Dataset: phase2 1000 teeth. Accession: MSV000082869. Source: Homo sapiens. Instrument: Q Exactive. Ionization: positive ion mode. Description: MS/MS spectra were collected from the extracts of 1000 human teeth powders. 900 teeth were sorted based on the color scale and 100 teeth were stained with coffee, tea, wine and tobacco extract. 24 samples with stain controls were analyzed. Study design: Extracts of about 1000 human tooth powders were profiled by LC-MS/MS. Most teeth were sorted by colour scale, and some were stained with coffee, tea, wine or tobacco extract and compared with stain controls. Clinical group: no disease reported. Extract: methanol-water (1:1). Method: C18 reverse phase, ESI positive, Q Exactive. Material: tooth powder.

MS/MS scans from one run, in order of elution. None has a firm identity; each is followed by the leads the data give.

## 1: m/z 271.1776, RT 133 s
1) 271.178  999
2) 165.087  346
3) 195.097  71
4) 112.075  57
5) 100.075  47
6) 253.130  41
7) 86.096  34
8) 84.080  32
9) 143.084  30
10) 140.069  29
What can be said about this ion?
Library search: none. Formula: undetermined. Fragments with one fitting formula: 143.084 C11H11+, 112.075 C6H10NO+, 100.075 C5H10NO+, 86.096 C5H12N+, 84.080 C5H10N+.

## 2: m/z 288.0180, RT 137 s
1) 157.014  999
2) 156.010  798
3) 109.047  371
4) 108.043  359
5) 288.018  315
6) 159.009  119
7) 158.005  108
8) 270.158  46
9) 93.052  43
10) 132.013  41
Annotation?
[M+H]+ of C10H10ClN3O3S, probably Cc1onc(NS(=O)(=O)c2ccc(N)cc2)c1Cl. (p = 0.72).
Ranked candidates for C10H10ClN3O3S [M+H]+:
Cc1onc(NS(=O)(=O)c2ccc(N)cc2)c1Cl 0.72
other 0.28
Annotated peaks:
288.018 = precursor
159.009 = C6H7O3S+
156.010 = C6H6NO2S+ from *S(=O)(=O)c1ccc(N)cc1
108.043 = C6H6NO+

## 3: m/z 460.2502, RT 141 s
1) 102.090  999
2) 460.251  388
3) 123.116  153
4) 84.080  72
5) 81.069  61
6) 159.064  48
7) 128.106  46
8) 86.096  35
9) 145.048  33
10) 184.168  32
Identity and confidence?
Tentative composition C22H38NO9+. A better scan would help confirm this. (p = 0.76).
Annotated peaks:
460.251 = precursor
159.064 = C7H11O4+
128.106 = C7H14NO+
123.116 = C9H15+
102.090 = C5H12NO+
84.080 = C5H10N+
81.069 = C6H9+

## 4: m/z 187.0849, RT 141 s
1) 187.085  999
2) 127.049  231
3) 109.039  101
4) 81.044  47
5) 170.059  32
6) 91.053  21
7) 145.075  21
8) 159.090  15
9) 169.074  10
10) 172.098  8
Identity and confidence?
Likely formula C11H10N2O ([M+H]+, ion C11H11N2O+).

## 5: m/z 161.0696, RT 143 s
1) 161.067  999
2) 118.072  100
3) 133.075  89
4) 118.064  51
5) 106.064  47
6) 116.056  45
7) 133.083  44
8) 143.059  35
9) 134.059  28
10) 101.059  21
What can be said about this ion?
Likely formula C9H8N2O ([M+H]+, ion C9H9N2O+). (p = 0.86).
Ranked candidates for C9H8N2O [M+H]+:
5-methyl-1H-1,6-naphthyridin-2-one, Cc1nccc2[nH]c(=O)ccc12 0.07
N-(1H-indol-3-yl)formamide, O=CNc1c[nH]c2ccccc12 0.03
other 0.90
Annotated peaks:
143.059 = C9H7N2+ (loss of H2O)
134.059 = C8H8NO+ (loss of HCN)
133.075 = C8H9N2+ (loss of CO)
118.064 = C8H8N+ (loss of HNCO)
106.064 = C7H8N+ (loss of C2HNO)

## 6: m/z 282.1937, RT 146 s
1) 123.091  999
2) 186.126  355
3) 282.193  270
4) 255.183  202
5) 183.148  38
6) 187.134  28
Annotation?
The ion is C18H24N3+. A better scan would help confirm this. (p = 0.93).
Annotated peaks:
282.193 = precursor
255.183 = C17H23N2+ (loss of HCN)
186.126 = C13H16N+ (loss of C5H8N2)
123.091 = C7H11N2+

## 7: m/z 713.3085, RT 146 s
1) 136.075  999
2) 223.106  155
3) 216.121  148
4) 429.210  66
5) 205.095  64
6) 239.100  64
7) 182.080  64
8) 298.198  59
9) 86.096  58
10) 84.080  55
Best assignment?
Likely formula C34H44N6O11 ([M+H]+, ion C34H45N6O11+). (p = 0.89).
Ranked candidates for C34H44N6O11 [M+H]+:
CC(C)CC(NC(=O)C1CCC(=O)N1)C(=O)NC(CO)C(=O)NC(Cc1ccc(O)cc1)C(=O)NCC(=O)NC(Cc1ccc(O)cc1)C(=O)O (in silico) 0.14
CCC(C)C(NC(=O)C1CCC(=O)N1)C(=O)NC(CO)C(=O)NC(Cc1ccc(O)cc1)C(=O)NCC(=O)NC(Cc1ccc(O)cc1)C(=O)O (in silico) 0.04
other 0.82
Annotated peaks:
298.198 = C16H28NO4+
239.100 = C11H15N2O4+
223.106 = C11H15N2O3+
216.121 = C10H18NO4+
205.095 = C11H13N2O2+
182.080 = C9H12NO3+
136.075 = C8H10NO+
86.096 = C5H12N+
84.080 = C5H10N+

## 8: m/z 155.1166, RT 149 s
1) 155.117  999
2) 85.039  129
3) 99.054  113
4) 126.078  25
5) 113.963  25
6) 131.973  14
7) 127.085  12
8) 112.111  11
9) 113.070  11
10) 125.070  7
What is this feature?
Tentative composition C8H15N2O+. This ion alone may not settle the call. (p = 0.73).
Annotated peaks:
155.117 = precursor
127.085 = C6H11N2O+ (loss of C2H4)
125.070 = C6H9N2O+ (loss of C2H6)
113.070 = C5H9N2O+ (loss of C3H6)
112.111 = C7H14N+ (loss of HNCO)
99.054 = C4H7N2O+ (loss of C4H8)
85.039 = C3H5N2O+ (loss of C5H10)

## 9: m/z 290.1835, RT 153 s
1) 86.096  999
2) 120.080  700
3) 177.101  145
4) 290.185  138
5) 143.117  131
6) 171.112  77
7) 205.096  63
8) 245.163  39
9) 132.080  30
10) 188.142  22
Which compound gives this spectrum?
Tentative composition C16H24N3O2+. A better scan would help confirm this. (p = 0.66).
Annotated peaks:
290.185 = precursor
205.096 = C11H13N2O2+ (loss of C5H11N)
177.101 = C10H13N2O+
171.112 = C8H15N2O2+
143.117 = C7H15N2O+
120.080 = C8H10N+
86.096 = C5H12N+

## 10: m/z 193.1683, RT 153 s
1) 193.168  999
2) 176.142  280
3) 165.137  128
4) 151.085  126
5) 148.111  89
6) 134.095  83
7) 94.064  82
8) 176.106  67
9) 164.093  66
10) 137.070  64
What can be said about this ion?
Likely formula C12H20N2 ([M+H]+, ion C12H21N2+). (p = 0.84).
Annotated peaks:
193.168 = precursor
176.142 = C12H18N+ (loss of NH3)
165.137 = C10H17N2+ (loss of C2H4)
148.111 = C10H14N+ (loss of C2H7N)
134.095 = C9H12N+ (loss of C3H9N)
94.064 = C6H8N+ (loss of C6H13N)

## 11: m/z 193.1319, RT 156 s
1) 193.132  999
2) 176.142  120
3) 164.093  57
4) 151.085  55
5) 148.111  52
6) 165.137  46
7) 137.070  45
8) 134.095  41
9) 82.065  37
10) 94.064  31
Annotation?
Likely formula C11H16N2O ([M+H]+, ion C11H17N2O+). (p = 0.81).
Annotated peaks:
193.132 = precursor
165.137 = C10H17N2+ (loss of CO)
164.093 = C9H12N2O+•
151.085 = C8H11N2O+ (loss of C3H6)
148.111 = C10H14N+ (loss of CH3NO)
137.070 = C7H9N2O+ (loss of C4H8)
134.095 = C9H12N+ (loss of C2H5NO)
94.064 = C6H8N+ (loss of C5H9NO)
82.065 = C5H8N+

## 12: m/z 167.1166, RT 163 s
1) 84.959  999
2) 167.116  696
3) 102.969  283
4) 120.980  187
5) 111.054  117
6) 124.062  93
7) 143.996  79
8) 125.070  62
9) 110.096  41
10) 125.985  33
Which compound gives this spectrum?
Tentative composition C9H15N2O+. A better scan would help confirm this. Some main peaks are unassigned, so the spectrum may be mixed.

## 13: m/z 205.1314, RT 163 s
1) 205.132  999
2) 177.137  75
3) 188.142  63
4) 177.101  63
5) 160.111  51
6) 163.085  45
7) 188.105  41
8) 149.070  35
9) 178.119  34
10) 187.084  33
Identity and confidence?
Likely formula C12H16N2O ([M+H]+, ion C12H17N2O+). (p = 0.73).
Annotated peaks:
205.132 = precursor
188.105 = C12H14NO+ (loss of NH3)
177.137 = C11H17N2+ (loss of CO)
177.101 = C10H13N2O+ (loss of C2H4)
163.085 = C9H11N2O+ (loss of C3H6)
160.111 = C11H14N+ (loss of CH3NO)
149.070 = C8H9N2O+ (loss of C4H8)

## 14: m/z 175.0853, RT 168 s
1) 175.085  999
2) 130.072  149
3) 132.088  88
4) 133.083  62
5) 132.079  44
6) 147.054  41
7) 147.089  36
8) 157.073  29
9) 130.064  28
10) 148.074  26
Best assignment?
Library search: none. Formula: undetermined. Neutral losses: HCN to 148.074, C2H4 to 147.054, HNCO to 132.079, CH3NO to 130.064. Fragments with one fitting formula: 130.064 C9H8N+. Commonly read as 130.064 (indole methylene), though other structures fit.

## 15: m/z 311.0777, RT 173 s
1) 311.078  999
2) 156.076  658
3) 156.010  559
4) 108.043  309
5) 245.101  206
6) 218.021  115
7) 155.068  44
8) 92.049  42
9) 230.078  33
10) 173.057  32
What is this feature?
[M+H]+ of C12H14N4O4S, probably Sulfadimethoxine, COc1cc(NS(=O)(=O)c2ccc(N)cc2)nc(OC)n1. Likely class: Benzene and substituted derivatives. (p = 0.79).
Ranked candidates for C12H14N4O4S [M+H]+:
Sulfadimethoxine, COc1cc(NS(=O)(=O)c2ccc(N)cc2)nc(OC)n1 0.79
sulphamoprine, COc1cc(OC)nc(NS(=O)(=O)c2ccc(N)cc2)n1 0.09
Sulfadoxine, COc1ncnc(NS(=O)(=O)c2ccc(N)cc2)c1OC 0.05
other 0.07
Annotated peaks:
311.078 = precursor
245.101 = C12H13N4O2+ (loss of H2O2S)
218.021 = C6H8N3O4S+ from *S(=O)(=O)Nc1cc(OC)nc(OC)n1
156.076 = C6H10N3O2+ from *Nc1cc(OC)nc(OC)n1
156.010 = C6H6NO2S+ from *S(=O)(=O)c1ccc(N)cc1
108.043 = C6H6NO+
92.049 = C6H6N+ from *c1ccc(N)cc1
